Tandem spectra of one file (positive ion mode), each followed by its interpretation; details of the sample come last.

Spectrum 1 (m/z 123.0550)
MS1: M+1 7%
very strong [50-100%]: 123.0552 [precursor]. strong [15-50%]: 80.0496 [C5H6N+ loss of HNCO]. medium [4-15%]: 76.0942. weak [0-4%]: 68.0788, 76.9901.
Annotation: Ion C6H7N2O+, likely [M+H]+ of C6H6N2O; structure open. Retention time: 1110 s. Energy setting: 50.
Candidates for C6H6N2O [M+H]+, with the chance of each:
  Nicotinamide, NC(=O)c1cccnc1 (0.43)
  Isonicotinamide, NC(=O)c1ccncc1 (0.07)
  4H-pyrrolo[1,2-e][1,2,5]oxadiazine, C1=NOc2cccn2C1 (0.04)
  something else (0.46)

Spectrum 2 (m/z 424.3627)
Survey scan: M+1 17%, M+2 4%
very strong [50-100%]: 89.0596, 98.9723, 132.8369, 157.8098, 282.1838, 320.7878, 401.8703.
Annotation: Tentative composition C22H50NO6+. A better scan would help confirm this. Much of the strong signal is not assigned to this ion. Retention time: 1113 s. Energy setting: 50.

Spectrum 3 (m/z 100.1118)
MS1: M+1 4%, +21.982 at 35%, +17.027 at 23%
very strong [50-100%]: 100.1120 [precursor]. strong [15-50%]: 55.0542 [C4H7+ loss of C2H7N], 72.0813 [C4H10N+ loss of C2H4]. medium [4-15%]: 69.0696 [C5H9+ loss of CH5N].
Annotation: Ion C6H14N+, likely [M+H]+ of C6H13N; structure open. Retention time: 1112 s. Energy setting: 50.
Candidates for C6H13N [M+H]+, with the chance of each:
  1,2,2-trimethylazetidine, CN1CCC1(C)C (0.10)
  3-ethyl-2-methylazetidine, CCC1CNC1C (0.05)
  Hexamethyleneimine, C1CCCNCC1 (0.04)
  something else (0.81)

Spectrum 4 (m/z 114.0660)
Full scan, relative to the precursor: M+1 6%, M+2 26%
very strong [50-100%]: 44.0494 [C2H6N+ loss of C2H2N2O], 114.0664 [precursor]. strong [15-50%]: 43.0178 [C2H3O+ loss of C2H5N3], 72.0809. medium [4-15%]: 58.0652 [C3H8N+ loss of CN2O], 65.0096.
Annotation: Ion C4H8N3O+, likely [M+H]+ of C4H7N3O; structure open. Retention time: 1113 s. Energy setting: 50.
Candidates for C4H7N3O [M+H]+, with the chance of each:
  Creatinine, CN1CC(=O)NC1=N (0.34)
  something else (0.66)

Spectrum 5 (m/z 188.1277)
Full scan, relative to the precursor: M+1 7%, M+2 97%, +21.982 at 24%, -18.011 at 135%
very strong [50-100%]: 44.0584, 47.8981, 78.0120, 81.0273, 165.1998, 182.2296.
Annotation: Tentative composition C9H18NO3+. A better scan would help confirm this. Much of the strong signal is not assigned to this ion. Retention time: 1113 s. Energy setting: 50.

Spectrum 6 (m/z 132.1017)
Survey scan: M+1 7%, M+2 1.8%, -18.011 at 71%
very strong [50-100%]: 86.0962 [C5H12N+ loss of CH2O2]. medium [4-15%]: 44.0494 [C2H6N+ loss of C4H8O2], 47.9528, 69.0698 [C5H9+ loss of CH5NO2].
Annotation: [M+H]+ of C6H13NO2; probably Leucine, CC(C)CC(N)C(=O)O or a near isomer. Retention time: 1111 s. Energy setting: 50.
Candidates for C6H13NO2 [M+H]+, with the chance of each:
  Leucine, CC(C)CC(N)C(=O)O (0.82)
  something else (0.18)

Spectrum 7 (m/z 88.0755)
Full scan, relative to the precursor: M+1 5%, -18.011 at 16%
very strong [50-100%]: 70.0652 [C4H8N+ loss of H2O], 88.0756 [precursor]. strong [15-50%]: 43.0179 [C2H3O+ loss of C2H7N]. medium [4-15%]: 60.0370.
Annotation: Ion C4H10NO+, likely [M+H]+ of C4H9NO; structure open. Retention time: 1113 s. Energy setting: 50.
Candidates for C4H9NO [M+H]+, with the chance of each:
  3-aminobut-3-en-2-ol, C=C(N)C(C)O (0.11)
  2-(1-Aziridinyl)ethanol, OCCN1CC1 (0.06)
  (1-methylaziridin-2-yl)methanol, CN1CC1CO (0.04)
  something else (0.79)

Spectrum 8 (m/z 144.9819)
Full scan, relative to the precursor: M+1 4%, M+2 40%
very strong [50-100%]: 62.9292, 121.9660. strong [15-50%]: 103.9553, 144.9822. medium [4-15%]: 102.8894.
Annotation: Reads as inorganic or metal-containing ion. Retention time: 1111 s. Energy setting: 50.

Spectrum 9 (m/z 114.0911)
very strong [50-100%]: 44.0494 [C2H6N+ loss of C4H6O]. strong [15-50%]: 72.0809 [C4H10N+ loss of C2H2O], 114.0912 [precursor]. medium [4-15%]: 86.0601 [C4H8NO+ loss of C2H4], 92.9058.
Annotation: Ion C6H12NO+, likely [M+H]+ of C6H11NO; structure open. The spectrum may be mixed. Retention time: 1111 s. Energy setting: 50.
Candidates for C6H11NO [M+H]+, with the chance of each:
  N-cyclopropyl-N-methylacetamide, CC(=O)N(C)C1CC1 (0.15)
  N-acetylpyrrolidine, CC(=O)N1CCCC1 (0.06)
  something else (0.79)

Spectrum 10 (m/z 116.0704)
very strong [50-100%]: 70.0652 [C4H8N+ loss of CH2O2]. strong [15-50%]: 72.0807 [C4H10N+ loss of CO2], 73.0842, 98.0963, 116.0712 [precursor].
Annotation: Ion C5H10NO2+, likely [M+H]+ of C5H9NO2; structure open. The spectrum may be mixed. Retention time: 1111 s. Energy setting: 50.
Candidates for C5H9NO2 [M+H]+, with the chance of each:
  Proline, O=C(O)C1CCCN1 (0.34)
  something else (0.66)

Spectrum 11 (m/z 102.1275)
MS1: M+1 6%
very strong [50-100%]: 102.1276 [precursor]. medium [4-15%]: 58.0650 [C3H8N+ loss of C3H8], 74.0964 [C4H12N+ loss of C2H4]. weak [0-4%]: 46.0651 [C2H8N+ loss of C4H8], 59.9258.
Annotation: [M+H]+ of C6H15N, probably Triethylamine, CCN(CC)CC. Likely class: Organonitrogen compounds. Retention time: 1114 s. Energy setting: 50.
Candidates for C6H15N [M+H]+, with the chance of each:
  Triethylamine, CCN(CC)CC (0.71)
  something else (0.29)

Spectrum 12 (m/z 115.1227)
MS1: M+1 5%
very strong [50-100%]: 72.0807 [C4H10N+ loss of C2H5N]. strong [15-50%]: 55.0542 [C4H7+ loss of C2H8N2]. medium [4-15%]: 70.0651 [C4H8N+ loss of C2H7N], 115.1233 [precursor].
Annotation: Ion C6H15N2+, likely [M+H]+ of C6H14N2; structure open. Retention time: 1112 s. Energy setting: 50.
Candidates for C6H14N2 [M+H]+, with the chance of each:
  2,4,5-trimethylimidazolidine, CC1NC(C)C(C)N1 (0.05)
  2-methyl-1,3-diazepane, CC1NCCCCN1 (0.04)
  N'-ethenylbutane-1,4-diamine, C=CNCCCCN (0.04)
  2-(aziridin-1-yl)-2-methylpropan-1-amine, CC(C)(CN)N1CC1 (0.03)
  something else (0.84)

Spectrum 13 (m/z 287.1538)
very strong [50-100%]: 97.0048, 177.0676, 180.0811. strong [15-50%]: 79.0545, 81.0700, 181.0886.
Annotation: No confident match or formula. The spectrum may be mixed. Retention time: 1114 s. Energy setting: 50.

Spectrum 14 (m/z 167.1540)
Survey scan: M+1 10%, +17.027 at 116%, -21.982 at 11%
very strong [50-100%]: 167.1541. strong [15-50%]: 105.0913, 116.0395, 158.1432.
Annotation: Tentative composition C10H19N2+. Retention time: 1111 s. Energy setting: 50.

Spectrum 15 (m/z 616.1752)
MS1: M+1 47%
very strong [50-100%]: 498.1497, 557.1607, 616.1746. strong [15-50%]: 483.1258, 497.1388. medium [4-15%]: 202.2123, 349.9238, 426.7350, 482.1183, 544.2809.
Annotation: Formula candidates: C40H26NO6+, score 0.18. Retention time: 1110 s. Energy setting: 50.

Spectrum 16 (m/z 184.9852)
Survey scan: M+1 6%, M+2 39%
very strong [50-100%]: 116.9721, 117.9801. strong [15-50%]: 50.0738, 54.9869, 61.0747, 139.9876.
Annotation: Reads as inorganic or metal-containing ion. Retention time: 1113 s. Energy setting: 50.

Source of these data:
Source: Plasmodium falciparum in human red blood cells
Acquired on: Thermo Orbitrap Exploris 240
Time: 8 h
Strain: PfD7-GFP
Material: red blood cells
Dose: 41 µM
Health: infected
This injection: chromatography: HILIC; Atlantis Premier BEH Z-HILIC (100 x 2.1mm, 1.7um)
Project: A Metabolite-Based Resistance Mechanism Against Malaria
